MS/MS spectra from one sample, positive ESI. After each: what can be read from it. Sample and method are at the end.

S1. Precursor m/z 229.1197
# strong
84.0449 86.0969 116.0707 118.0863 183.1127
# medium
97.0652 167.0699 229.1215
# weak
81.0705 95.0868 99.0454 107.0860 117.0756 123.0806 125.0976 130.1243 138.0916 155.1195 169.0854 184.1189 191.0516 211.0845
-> By mass alone: 138.0916 C8H12NO+, 123.0806 C8H11O+, 118.0863 C5H12NO2+, 116.0707 C5H10NO2+, 107.0860 C8H11+, 97.0652 C6H9O+, 86.0969 C5H12N+, 84.0449 C4H6NO+. Commonly read as 86.0969 (leucine or isoleucine immonium), 84.0449 (glutamate or glutamine fragment), though other structures fit. Elutes at 60 s.

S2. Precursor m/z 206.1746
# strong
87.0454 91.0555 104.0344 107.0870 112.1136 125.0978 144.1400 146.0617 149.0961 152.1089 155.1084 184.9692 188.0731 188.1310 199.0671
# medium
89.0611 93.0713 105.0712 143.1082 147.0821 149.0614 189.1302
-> Ion formula probably C10H24NO3+. A better scan would help confirm this. Much of the strong signal is not assigned to this ion. Elutes at 61 s.

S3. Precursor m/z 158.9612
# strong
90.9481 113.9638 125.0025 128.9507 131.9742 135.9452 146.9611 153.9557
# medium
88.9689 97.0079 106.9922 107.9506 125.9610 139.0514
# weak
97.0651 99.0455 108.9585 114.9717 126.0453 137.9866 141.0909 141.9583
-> Likely inorganic or metal-containing ion. Elutes at 61 s.

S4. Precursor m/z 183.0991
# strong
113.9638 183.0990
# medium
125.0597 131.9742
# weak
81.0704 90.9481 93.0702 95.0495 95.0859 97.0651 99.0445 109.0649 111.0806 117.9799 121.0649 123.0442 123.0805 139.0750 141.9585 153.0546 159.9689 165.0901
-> Ion formula probably C6H11N6O+. A better scan would help confirm this. Elutes at 63 s.

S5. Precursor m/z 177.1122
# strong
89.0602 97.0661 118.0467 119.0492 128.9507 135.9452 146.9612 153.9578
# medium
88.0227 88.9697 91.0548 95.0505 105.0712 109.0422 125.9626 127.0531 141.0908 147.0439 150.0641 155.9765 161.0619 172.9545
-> Ion C8H17O4+, likely [M+H]+ of C8H16O4; structure open. Much of the strong signal is not assigned to this ion. Elutes at 58 s.

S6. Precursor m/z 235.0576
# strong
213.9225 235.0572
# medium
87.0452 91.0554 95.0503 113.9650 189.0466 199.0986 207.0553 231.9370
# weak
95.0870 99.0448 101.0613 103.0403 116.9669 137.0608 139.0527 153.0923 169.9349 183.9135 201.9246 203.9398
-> Ion formula C10H12NaO5+; adduct and structure open. Another ion of the same compound would help confirm this. Elutes at 60 s.

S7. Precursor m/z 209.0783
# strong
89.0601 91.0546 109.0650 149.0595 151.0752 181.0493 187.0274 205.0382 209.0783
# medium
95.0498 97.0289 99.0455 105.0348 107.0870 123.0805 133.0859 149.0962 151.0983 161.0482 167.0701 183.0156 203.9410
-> Ion formula probably C9H14NaO4+. Elutes at 64 s.

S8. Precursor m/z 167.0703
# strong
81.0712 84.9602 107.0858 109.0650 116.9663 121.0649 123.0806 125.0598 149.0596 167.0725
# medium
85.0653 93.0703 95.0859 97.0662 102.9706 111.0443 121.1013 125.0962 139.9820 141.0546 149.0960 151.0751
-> Mass differences fit H2O to 149.0596, C2H2O to 125.0598, CO2 to 123.0806, C3H2O3 to 81.0712. By mass alone: 141.0546 C7H9O3+, 125.0598 C7H9O2+, 123.0806 C8H11O+, 121.0649 C8H9O+, 111.0443 C6H7O2+, 109.0650 C7H9O+, 107.0858 C8H11+, 95.0859 C7H11+, 93.0703 C7H9+, 85.0653 C5H9O+. Elutes at 67 s.

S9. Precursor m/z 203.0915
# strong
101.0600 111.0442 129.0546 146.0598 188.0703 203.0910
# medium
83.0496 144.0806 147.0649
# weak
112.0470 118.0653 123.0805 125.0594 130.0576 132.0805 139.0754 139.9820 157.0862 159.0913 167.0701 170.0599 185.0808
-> Ion formula probably C9H15O5+. Elutes at 63 s.

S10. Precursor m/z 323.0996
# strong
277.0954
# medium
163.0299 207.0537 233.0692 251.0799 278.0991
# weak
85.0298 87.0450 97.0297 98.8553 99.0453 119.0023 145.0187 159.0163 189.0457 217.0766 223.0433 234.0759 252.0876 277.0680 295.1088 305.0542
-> Likely metal adduct ion. Elutes at 59 s.

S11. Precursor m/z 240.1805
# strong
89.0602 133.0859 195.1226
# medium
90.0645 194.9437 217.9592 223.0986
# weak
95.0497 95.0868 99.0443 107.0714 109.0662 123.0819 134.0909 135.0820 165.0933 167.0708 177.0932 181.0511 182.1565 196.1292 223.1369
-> [M+NH4]+ of C10H22O5; a weak lead is 3,6,9,12-Tetraoxatetradecan-1-ol, CCOCCOCCOCCOCCO or something close to it. Elutes at 68 s.
Peaks:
89.0602: C4H9O2+
95.0497: C6H7O+
99.0443: C5H7O2+
195.1226: C8H19O5+ loss of C2H7N
Candidates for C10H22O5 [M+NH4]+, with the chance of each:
3,6,9,12-Tetraoxatetradecan-1-ol, CCOCCOCCOCCOCCO, p=39%
something else, p=61%

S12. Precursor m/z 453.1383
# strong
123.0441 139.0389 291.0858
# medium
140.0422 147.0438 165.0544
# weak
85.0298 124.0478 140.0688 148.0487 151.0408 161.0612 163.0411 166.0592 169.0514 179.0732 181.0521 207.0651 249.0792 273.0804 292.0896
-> [M+H]+ of C21H24O11; a weak lead is Catechin 7-O-glucopyranoside, OCC1OC(Oc2cc(O)c3c(c2)OC(c2ccc(O)c(O)c2)C(O)C3)C(O)C(O)C1O or something close to it. Class: Flavonoids. Elutes at 59 s.
Peaks:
123.0441: C7H7O2+
139.0389: C7H7O3+
147.0438: C9H7O2+
165.0544: C9H9O3+
207.0651: C11H11O4+
291.0858: C15H15O6+
Candidates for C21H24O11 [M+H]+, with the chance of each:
Catechin 7-O-glucopyranoside, OCC1OC(Oc2cc(O)c3c(c2)OC(c2ccc(O)c(O)c2)C(O)C3)C(O)C(O)C1O, p=50%
Catechin-5-O-glucoside, OCC1OC(Oc2cc(O)cc3c2CC(O)C(c2ccc(O)c(O)c2)O3)C(O)C(O)C1O, p=17%
Catechin 4'-O-glucopyranoside, OCC1OC(Oc2ccc(C3Oc4cc(O)cc(O)c4CC3O)cc2O)C(O)C(O)C1O, p=7%
Catechin 3'-glucoside, OCC1OC(Oc2cc(C3Oc4cc(O)cc(O)c4CC3O)ccc2O)C(O)C(O)C1O, p=5%
something else, p=21%

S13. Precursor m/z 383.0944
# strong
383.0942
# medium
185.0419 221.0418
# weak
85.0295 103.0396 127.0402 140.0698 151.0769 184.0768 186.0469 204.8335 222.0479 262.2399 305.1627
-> [M+Na]+ of C15H20O10; probably COc1cc(C(=O)OC2OC(CO)C(O)C(O)C2O)cc(O)c1OC or a near isomer. Elutes at 64 s.
Peaks:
185.0419: C6H10NaO5+
221.0418: C9H10NaO5+
383.0942: C15H20NaO10+ (precursor)
Candidates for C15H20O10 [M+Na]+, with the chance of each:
Benzoic acid + 1O, 2MeO, O-Hex, COc1cc(C(=O)OC2OC(CO)C(O)C(O)C2O)cc(OC)c1O, p=11%
Glucosyringic acid, COc1cc(C(=O)O)cc(OC)c1OC1OC(CO)C(O)C(O)C1O, p=10%
COc1cc(C(=O)OC2OC(CO)C(O)C(O)C2O)cc(O)c1OC, p=6%
something else, p=73%

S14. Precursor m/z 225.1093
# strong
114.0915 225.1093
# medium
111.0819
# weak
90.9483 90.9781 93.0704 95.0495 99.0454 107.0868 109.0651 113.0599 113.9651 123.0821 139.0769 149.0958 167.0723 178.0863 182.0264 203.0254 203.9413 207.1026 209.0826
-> Ion formula probably C10H18NaO4+. A better scan would help confirm this. Elutes at 63 s.

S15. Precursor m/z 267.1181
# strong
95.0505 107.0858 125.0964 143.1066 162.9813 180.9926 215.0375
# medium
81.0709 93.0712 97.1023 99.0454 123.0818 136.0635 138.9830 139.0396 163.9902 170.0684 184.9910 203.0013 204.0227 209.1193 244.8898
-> By mass alone: 125.0964 C8H13O+, 107.0858 C8H11+. Elutes at 59 s.

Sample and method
Source given for the study: environmental samples
Instrument: Q Exactive
Material: surface swab
Setting: roommates apartment
Extract: 50% ethanol swab
Project: MS Human Habitat Group 4
